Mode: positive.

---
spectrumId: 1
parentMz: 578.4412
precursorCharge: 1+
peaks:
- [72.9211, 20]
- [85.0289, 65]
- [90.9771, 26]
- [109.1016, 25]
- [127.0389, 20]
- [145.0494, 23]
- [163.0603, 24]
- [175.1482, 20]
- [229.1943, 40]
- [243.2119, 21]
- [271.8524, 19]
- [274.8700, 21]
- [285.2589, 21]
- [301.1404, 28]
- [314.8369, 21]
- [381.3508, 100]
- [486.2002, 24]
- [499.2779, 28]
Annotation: Ion C34H60NO6+, likely [M+NH4]+ of C34H56O6; structure open. Eluted at 2669 s.

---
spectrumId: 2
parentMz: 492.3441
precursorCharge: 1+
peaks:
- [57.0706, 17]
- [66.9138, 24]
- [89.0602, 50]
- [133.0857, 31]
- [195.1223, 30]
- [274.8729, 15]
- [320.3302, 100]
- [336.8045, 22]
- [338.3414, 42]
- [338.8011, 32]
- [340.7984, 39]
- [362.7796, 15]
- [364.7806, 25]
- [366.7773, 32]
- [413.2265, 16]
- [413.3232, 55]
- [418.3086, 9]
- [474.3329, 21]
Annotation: Best ion formula, uncertain: C25H51NO6P+. This scan alone may not settle the call. Eluted at 2673 s.

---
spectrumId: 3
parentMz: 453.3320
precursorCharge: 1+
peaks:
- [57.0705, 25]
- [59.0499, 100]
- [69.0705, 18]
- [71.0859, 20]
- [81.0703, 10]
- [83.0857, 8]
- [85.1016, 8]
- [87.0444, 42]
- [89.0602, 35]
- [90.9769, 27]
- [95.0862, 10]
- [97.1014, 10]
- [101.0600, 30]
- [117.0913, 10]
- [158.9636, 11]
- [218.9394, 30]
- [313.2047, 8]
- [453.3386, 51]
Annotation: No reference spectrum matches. Formula: undetermined. By mass alone: 117.0913 C6H13O2+, 101.0600 C5H9O2+, 97.1014 C7H13+, 95.0862 C7H11+, 89.0602 C4H9O2+, 87.0444 C4H7O2+, 85.1016 C6H13+, 83.0857 C6H11+, 81.0703 C6H9+, 71.0859 C5H11+, 69.0705 C5H9+, 57.0705 C4H9+. Often a marker: 89.0602 (polyethylene glycol unit); isomers are possible. Eluted at 2673 s.

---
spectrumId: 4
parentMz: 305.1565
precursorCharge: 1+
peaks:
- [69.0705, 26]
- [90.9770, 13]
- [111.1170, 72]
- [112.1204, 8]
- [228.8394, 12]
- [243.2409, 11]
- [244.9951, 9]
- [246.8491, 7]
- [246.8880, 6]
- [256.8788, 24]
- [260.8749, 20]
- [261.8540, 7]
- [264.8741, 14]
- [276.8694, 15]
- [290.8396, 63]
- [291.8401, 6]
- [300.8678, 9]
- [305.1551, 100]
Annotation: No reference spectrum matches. Formula: undetermined. By mass alone: 111.1170 C8H15+, 69.0705 C5H9+. Eluted at 2675 s.

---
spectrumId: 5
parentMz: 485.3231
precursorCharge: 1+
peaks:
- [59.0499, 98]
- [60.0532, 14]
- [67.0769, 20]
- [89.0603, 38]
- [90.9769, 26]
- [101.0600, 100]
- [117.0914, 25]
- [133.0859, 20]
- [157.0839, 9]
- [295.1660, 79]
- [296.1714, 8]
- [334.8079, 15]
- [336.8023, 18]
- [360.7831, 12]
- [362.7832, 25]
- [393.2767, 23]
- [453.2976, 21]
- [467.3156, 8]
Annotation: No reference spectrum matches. Tentative formulas, best first: C25H45N2O7+ (61% of fragment height). Neutral losses: CH4O to 453.2976. By mass alone: 133.0859 C6H13O3+, 117.0914 C6H13O2+, 101.0600 C5H9O2+, 89.0603 C4H9O2+, 59.0499 C3H7O+. Often a marker: 133.0859 (polyethylene glycol unit), 89.0603 (polyethylene glycol unit); isomers are possible. Eluted at 2675 s.

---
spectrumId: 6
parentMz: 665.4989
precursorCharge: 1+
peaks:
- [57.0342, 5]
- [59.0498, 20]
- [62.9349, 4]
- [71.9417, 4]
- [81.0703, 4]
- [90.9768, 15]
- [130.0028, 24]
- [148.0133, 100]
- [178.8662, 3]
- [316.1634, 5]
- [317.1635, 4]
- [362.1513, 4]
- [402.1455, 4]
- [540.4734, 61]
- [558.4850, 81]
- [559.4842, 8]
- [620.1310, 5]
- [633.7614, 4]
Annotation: The ion is C36H71N2NaO5P+. Another ion of the same compound would help confirm this. Eluted at 2678 s.

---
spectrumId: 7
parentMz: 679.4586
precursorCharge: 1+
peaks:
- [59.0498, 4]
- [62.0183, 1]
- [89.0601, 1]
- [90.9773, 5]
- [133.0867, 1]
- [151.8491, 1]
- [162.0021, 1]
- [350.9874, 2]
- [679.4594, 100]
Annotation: Best ion formula, uncertain: C33H68NaO12+. Another ion of the same compound would help confirm this. Eluted at 2678 s.

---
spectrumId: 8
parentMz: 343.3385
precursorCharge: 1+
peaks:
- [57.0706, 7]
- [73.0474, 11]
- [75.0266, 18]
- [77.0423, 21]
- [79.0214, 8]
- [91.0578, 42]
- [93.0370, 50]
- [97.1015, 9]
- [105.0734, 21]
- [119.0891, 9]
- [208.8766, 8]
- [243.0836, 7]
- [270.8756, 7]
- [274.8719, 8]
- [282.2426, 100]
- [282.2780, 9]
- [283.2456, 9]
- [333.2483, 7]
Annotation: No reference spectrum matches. Formula: undetermined. By mass alone: 97.1015 C7H13+, 57.0706 C4H9+. Eluted at 2679 s.

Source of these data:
Species: Bathymodiolus childressi
Instrument: Q Exactive
Preparation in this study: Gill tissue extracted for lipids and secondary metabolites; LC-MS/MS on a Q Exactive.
Material: gill tissue
Project: Bathymodiolus comp
